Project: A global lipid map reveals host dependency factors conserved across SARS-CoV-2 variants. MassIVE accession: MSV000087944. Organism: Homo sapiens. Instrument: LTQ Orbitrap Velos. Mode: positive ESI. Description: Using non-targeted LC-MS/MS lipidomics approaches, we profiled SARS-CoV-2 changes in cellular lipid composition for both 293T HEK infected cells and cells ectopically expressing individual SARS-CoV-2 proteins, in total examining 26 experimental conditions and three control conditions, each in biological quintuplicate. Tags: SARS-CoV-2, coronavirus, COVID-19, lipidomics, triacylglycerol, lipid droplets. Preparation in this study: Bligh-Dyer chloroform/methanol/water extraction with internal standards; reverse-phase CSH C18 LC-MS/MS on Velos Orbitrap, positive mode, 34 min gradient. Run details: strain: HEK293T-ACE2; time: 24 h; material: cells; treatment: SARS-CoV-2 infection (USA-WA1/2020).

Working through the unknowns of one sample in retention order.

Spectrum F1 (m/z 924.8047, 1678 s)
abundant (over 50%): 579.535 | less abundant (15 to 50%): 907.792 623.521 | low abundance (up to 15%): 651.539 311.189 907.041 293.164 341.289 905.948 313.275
C59H106NO6+; most likely C59H102O6 as [M+NH4]+. No structure assigned. A better scan would help confirm this. Confidence 0.82.
Peak assignments: 651.539 = C43H71O4+; 579.535 = C37H71O4+

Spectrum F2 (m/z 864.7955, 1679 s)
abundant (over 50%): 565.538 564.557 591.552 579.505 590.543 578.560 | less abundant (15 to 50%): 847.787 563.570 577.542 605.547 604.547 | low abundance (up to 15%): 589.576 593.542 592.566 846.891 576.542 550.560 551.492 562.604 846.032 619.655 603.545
Tentative composition C54H104NO6+. The selected precursor is its M+2 isotope peak.

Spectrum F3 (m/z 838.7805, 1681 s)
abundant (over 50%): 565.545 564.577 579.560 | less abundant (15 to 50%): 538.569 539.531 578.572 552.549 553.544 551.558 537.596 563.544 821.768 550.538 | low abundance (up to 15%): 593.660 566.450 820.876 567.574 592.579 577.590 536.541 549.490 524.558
The ion is C52H102NO6+. Likely class: Glycerolipids. The selected precursor is its M+2 isotope peak. Confidence 0.90.

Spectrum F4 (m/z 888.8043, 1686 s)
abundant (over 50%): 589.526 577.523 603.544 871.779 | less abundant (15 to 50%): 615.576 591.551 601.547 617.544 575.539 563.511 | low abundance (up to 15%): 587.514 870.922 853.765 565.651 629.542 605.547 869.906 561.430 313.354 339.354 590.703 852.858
The ion is C56H106NO6+.

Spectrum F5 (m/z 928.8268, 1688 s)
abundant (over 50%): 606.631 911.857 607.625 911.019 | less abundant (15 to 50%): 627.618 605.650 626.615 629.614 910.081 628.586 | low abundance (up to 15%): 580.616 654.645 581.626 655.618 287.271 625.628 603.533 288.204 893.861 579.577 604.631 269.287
Tentative composition C59H108NO6+. The selected precursor is its M+2 isotope peak.

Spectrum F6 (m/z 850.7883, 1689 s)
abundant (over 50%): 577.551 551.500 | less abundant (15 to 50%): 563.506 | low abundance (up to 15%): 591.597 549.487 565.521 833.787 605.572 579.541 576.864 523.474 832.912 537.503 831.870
The ion is C53H104NO6+.

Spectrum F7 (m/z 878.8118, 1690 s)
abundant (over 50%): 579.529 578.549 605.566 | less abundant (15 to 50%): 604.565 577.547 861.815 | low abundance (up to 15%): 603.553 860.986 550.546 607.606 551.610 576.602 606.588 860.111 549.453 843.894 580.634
Tentative composition C55H106NO6+. The selected precursor is its M+2 isotope peak.

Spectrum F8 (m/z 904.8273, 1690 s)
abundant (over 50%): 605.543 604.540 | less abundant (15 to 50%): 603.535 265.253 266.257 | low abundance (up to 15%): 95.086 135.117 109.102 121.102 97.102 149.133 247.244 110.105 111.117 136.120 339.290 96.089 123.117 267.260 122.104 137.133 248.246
Tentative composition C57H108NO6+. The selected precursor is its M+2 isotope peak.

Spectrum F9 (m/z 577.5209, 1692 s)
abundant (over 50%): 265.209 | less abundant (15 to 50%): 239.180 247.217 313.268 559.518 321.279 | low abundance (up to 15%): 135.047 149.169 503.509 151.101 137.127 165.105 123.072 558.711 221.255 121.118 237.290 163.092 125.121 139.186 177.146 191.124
Tentative composition C37H69O4+. Some main peaks are unassigned, so the spectrum may be mixed.

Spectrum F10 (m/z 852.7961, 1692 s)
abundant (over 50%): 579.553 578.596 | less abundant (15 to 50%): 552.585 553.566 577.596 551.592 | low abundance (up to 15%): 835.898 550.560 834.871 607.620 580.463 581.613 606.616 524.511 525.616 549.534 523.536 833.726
Tentative composition C53H104NO6+. The selected precursor is its M+2 isotope peak.

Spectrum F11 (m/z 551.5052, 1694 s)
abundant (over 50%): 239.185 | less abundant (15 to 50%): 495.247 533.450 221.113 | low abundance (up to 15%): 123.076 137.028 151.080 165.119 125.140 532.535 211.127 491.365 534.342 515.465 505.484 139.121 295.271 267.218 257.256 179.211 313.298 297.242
The ion is C35H67O4+. A better scan would help confirm this. Some main peaks are unassigned, so the spectrum may be mixed.

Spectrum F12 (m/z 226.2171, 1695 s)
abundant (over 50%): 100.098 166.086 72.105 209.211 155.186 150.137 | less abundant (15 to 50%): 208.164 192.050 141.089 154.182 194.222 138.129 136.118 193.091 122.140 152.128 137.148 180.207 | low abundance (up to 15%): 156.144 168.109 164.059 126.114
Tentative composition C14H28NO+. A better scan would help confirm this. Some main peaks are unassigned, so the spectrum may be mixed.

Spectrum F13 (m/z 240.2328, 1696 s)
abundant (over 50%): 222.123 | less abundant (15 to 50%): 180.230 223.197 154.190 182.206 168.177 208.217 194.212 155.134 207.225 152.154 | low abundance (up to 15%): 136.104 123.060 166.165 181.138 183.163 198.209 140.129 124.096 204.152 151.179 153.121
Tentative composition C15H30NO+. This ion alone may not settle the call. Some main peaks are unassigned, so the spectrum may be mixed.

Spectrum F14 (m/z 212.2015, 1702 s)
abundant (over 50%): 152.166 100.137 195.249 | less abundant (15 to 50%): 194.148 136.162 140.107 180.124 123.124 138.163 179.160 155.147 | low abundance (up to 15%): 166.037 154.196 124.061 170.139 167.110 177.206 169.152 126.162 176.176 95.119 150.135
Tentative composition C13H26NO+. Some main peaks are unassigned, so the spectrum may be mixed.

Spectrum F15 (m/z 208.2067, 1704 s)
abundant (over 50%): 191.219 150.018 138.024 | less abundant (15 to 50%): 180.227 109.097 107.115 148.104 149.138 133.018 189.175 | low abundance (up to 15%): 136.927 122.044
Tentative composition C14H26N+. A better scan would help confirm this. Some main peaks are unassigned, so the spectrum may be mixed.
